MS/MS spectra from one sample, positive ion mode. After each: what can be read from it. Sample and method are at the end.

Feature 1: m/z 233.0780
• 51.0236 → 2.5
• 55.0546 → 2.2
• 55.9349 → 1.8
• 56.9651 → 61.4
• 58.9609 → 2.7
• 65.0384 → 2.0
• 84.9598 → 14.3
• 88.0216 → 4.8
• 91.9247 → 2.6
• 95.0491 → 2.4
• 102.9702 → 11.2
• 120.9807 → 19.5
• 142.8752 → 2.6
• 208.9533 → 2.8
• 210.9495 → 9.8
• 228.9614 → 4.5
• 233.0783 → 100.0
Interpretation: Reads as inorganic or metal-containing ion. (p = 0.80). tR 7.5 min.

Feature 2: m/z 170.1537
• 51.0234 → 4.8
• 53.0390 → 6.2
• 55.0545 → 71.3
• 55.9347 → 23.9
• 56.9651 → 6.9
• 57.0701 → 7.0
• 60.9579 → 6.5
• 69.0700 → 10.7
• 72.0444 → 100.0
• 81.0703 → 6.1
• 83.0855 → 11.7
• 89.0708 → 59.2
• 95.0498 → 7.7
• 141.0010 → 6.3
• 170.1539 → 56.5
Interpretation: C10H20NO+; most likely C10H19NO as [M+H]+. No structure assigned. (p = 0.80). tR 7.5 min.
Assigned peaks: m/z 170.1539 precursor | m/z 83.0855 C6H11+ loss of C4H9NO | m/z 81.0703 C6H9+ loss of C4H11NO | m/z 72.0444 C3H6NO+ loss of C7H14 | m/z 69.0700 C5H9+ | m/z 57.0701 C4H9+ | m/z 55.0545 C4H7+ | m/z 53.0390 C4H5+ | m/z 51.0234 C4H3+

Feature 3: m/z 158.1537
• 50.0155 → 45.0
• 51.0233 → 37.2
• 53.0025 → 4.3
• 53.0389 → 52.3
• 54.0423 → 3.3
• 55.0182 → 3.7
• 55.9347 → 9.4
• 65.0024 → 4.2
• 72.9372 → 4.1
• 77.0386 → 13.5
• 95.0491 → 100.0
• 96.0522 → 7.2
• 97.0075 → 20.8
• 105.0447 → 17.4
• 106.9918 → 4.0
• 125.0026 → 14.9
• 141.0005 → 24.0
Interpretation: Ion formula probably C9H20NO+. The call may need more than this one scan. Some main peaks are unassigned, so the spectrum may be mixed. tR 7.5 min.

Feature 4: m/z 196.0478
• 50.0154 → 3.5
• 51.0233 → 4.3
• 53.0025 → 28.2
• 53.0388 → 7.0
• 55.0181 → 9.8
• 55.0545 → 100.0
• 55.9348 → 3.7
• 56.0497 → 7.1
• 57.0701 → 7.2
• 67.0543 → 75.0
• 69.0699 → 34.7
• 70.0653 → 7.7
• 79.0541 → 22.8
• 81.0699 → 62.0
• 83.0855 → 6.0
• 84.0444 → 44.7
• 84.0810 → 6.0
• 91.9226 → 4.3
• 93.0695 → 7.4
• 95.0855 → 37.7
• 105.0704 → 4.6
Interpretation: Fragments with one fitting formula: 84.0444 C4H6NO+, 56.0497 C3H6N+, 55.0181 C3H3O+, 53.0388 C4H5+. tR 7.5 min.

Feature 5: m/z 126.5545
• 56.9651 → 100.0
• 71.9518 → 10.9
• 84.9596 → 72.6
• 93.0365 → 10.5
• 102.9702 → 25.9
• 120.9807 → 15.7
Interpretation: Reads as inorganic or metal-containing ion. (p = 0.80). tR 7.5 min.

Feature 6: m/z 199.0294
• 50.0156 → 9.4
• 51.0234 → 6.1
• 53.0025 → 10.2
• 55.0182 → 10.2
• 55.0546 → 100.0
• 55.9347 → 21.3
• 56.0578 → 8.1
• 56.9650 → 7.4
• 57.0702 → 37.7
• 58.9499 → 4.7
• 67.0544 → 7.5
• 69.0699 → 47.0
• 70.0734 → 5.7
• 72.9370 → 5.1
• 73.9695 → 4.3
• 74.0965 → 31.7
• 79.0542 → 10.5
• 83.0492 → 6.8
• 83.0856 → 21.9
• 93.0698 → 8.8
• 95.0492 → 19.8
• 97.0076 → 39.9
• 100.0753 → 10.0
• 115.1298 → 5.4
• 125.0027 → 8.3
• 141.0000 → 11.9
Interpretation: Fragments with one fitting formula: 55.0546 C4H7+. tR 7.5 min.

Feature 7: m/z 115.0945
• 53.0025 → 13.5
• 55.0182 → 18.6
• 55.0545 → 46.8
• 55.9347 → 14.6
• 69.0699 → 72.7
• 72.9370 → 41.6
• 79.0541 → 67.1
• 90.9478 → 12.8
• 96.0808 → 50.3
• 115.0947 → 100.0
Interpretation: [M+H]+ of C6H11NO; best candidate, uncertain: Caprolactam, OC1=NCCCCC1. The selected precursor is its M+1 isotope peak. (p = 0.67). tR 7.5 min.

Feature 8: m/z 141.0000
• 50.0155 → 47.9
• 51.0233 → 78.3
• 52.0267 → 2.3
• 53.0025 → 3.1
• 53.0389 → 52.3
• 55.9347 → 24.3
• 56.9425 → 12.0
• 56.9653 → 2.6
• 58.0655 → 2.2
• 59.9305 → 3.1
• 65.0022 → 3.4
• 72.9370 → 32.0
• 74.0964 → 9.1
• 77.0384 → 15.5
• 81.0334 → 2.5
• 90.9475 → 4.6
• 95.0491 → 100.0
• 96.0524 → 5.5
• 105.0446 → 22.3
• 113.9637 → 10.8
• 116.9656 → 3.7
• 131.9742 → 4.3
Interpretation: The ion is C6H5O2S+. May be an in-source fragment. tR 7.5 min.

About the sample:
Sample origin: Homo sapiens
Instrument: Q Exactive
Material: plasma
Clinical group: first episode psychosis
Project: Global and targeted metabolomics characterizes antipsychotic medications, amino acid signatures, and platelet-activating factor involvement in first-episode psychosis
